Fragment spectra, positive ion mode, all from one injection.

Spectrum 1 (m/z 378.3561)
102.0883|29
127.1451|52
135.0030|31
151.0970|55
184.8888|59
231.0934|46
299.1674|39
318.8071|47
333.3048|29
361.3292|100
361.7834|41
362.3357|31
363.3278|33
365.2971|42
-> Ion formula probably C21H48NO4+. A better scan would help confirm this. Much of the strong signal is not assigned to this ion. RT = 8.0 min

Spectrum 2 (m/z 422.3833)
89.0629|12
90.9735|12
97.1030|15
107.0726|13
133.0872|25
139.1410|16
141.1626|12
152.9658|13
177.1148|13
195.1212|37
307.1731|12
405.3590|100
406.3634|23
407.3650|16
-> Ion formula probably C23H52NO5+. (p = 0.58). RT = 8.0 min.
Possible structures for C23H48O5 [M+NH4]+ (probability): 2-[2-[2-(2-pentadecoxyethoxy)ethoxy]ethoxy]ethanol, CCCCCCCCCCCCCCCOCCOCCOCCOCCO: 0.38; not listed: 0.62
Peaks: 141.1626 C10H21+; 195.1212 C8H19O5+; 405.3590 C23H49O5+ loss of NH3

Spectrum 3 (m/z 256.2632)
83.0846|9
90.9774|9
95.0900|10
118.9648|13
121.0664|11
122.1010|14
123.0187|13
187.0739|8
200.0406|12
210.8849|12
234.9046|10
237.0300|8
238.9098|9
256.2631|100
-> Ion formula probably C16H34NO+. A better scan would help confirm this. RT = 8.1 min

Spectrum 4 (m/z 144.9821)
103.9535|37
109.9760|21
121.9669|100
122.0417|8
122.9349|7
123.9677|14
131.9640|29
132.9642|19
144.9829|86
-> Likely inorganic or metal-containing ion. (p = 0.80). RT = 9.7 min

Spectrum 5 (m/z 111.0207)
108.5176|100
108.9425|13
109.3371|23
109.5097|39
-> Ion formula probably C2H8O3P+. A better scan would help confirm this. Much of the strong signal is not assigned to this ion. RT = 8.3 min

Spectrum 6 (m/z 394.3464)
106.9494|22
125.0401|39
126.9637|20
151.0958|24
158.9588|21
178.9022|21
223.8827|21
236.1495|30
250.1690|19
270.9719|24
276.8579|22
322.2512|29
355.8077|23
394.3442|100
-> Ion formula probably C28H44N+. The call may need more than this one scan. Much of the strong signal is not assigned to this ion. RT = 8.9 min

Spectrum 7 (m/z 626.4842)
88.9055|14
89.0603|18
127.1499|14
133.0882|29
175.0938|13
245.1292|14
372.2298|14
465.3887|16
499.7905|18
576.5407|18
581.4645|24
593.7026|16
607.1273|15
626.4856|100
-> Losses from the precursor: CH3NO to 581.4645. Low-mass fragments fit 89.0603 C4H9O2+. Often a marker: 89.0603 (polyethylene glycol unit); isomers are possible. RT = 8.2 min

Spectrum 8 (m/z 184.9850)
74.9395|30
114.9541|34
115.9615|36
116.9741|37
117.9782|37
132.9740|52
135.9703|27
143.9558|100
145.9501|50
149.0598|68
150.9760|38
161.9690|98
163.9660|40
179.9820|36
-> Likely inorganic or metal-containing ion. A better scan would help confirm this. (p = 0.78). RT = 9.1 min

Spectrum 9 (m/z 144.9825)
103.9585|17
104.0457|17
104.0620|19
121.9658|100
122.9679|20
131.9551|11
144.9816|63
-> Ion formula probably C5H2N2NaS+. A better scan would help confirm this. Much of the strong signal is not assigned to this ion. RT = 9.1 min

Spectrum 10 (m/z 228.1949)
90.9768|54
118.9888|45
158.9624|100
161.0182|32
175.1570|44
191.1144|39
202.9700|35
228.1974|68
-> Ion formula probably C13H26NO2+. A better scan would help confirm this. Much of the strong signal is not assigned to this ion. RT = 7.9 min

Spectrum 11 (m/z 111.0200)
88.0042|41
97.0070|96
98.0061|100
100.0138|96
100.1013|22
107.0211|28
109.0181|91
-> Ion formula probably C2H8O3P+. A better scan would help confirm this. Much of the strong signal is not assigned to this ion. RT = 9.0 min

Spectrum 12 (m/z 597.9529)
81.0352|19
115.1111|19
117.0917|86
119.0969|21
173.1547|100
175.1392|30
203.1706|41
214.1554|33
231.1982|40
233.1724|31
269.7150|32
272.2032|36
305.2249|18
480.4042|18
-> Low-mass fragments fit 173.1547 C10H21O2+. RT = 9.1 min

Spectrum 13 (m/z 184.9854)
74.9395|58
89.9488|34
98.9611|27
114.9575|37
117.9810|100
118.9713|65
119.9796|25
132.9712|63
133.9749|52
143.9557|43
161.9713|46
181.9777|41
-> Likely inorganic or metal-containing ion. A better scan would help confirm this. (p = 0.78). RT = 8.6 min

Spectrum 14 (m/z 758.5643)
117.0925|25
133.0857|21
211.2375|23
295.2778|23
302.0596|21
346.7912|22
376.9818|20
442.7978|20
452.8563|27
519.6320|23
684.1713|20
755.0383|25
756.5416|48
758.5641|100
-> Unknown. RT = 8.1 min

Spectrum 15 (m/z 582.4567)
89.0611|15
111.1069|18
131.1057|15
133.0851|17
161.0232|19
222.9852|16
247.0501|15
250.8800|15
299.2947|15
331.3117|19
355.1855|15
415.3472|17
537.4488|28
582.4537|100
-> Ion formula probably C30H64NO9+. The call may need more than this one scan. RT = 8.3 min

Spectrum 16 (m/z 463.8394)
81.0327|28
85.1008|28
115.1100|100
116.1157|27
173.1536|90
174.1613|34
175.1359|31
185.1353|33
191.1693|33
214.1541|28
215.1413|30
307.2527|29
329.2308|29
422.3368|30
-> Low-mass fragments fit 174.1613 C8H20N3O+, 85.1008 C6H13+. RT = 8.1 min

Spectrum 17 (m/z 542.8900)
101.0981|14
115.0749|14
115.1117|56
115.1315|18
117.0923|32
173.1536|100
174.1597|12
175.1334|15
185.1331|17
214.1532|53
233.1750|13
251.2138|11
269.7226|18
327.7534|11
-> Low-mass fragments fit 117.0923 C6H13O2+. RT = 8.8 min

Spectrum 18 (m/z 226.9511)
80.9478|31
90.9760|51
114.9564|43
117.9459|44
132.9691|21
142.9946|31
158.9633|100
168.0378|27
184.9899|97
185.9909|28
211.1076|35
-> Likely inorganic or metal-containing ion. A better scan would help confirm this. (p = 0.78). RT = 9.2 min

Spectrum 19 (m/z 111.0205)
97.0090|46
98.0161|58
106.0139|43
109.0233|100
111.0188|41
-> Ion formula probably C2H8O3P+. Much of the strong signal is not assigned to this ion. RT = 8.4 min

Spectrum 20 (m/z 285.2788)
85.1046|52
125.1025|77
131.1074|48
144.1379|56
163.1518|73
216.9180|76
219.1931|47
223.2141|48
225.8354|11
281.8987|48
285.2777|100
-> Ion formula probably C18H37O2+. A better scan would help confirm this. Much of the strong signal is not assigned to this ion. RT = 8.5 min

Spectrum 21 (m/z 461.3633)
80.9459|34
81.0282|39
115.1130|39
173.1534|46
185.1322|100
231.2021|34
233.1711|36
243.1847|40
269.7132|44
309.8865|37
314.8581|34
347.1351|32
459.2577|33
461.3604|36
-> Ion formula probably C29H49O4+. Much of the strong signal is not assigned to this ion. RT = 8.1 min

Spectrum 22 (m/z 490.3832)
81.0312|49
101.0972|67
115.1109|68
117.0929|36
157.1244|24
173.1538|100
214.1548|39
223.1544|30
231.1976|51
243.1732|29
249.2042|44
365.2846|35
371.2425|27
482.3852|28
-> Low-mass fragments fit 101.0972 C6H13O+. RT = 8.3 min

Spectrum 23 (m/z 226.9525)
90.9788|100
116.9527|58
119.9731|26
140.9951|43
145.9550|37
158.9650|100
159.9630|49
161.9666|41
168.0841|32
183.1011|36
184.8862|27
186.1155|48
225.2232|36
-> Likely inorganic or metal-containing ion. A better scan would help confirm this. (p = 0.78). RT = 8.6 min

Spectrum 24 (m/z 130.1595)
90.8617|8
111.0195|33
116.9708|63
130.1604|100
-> The ion is C8H20N+. A better scan would help confirm this. RT = 9.5 min

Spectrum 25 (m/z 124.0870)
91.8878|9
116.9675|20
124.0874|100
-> The ion is C6H10N3+. A better scan would help confirm this. RT = 9.2 min

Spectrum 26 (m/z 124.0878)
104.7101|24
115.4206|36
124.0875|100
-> The ion is C6H10N3+. A better scan would help confirm this. RT = 8.0 min

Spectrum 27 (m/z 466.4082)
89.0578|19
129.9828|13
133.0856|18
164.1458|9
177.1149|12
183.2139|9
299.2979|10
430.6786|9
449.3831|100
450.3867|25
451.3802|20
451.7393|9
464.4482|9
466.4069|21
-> Likely formula C25H52O6 ([M+NH4]+, ion C25H56NO6+). A better scan would help confirm this. (p = 0.75). RT = 7.9 min.
Possible structures for C25H52O6 [M+NH4]+ (probability): CCCCCCCCCCCCCCCOCCOCCOCCOCCOCCO: 0.35; CC(C)CCCC(C)CCCC(C)CCOCCOCCOCCOCCOCCO: 0.03; not listed: 0.62
Peaks: 449.3831 C25H53O6+ loss of NH3; 466.4069 C25H56NO6+ (precursor)

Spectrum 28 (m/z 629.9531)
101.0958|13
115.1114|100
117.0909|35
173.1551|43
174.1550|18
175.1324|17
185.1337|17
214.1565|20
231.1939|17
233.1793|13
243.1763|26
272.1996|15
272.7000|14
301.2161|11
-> Not annotated. RT = 9.3 min

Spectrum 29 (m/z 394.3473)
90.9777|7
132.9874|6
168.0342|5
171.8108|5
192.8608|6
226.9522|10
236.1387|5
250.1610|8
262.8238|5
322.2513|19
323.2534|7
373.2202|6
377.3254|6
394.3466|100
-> The ion is C28H44N+. A better scan would help confirm this. RT = 9.4 min

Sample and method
Instrument: maXis
Method: C18 positive ESI, maXis Q-TOF
Run type: blank
Project: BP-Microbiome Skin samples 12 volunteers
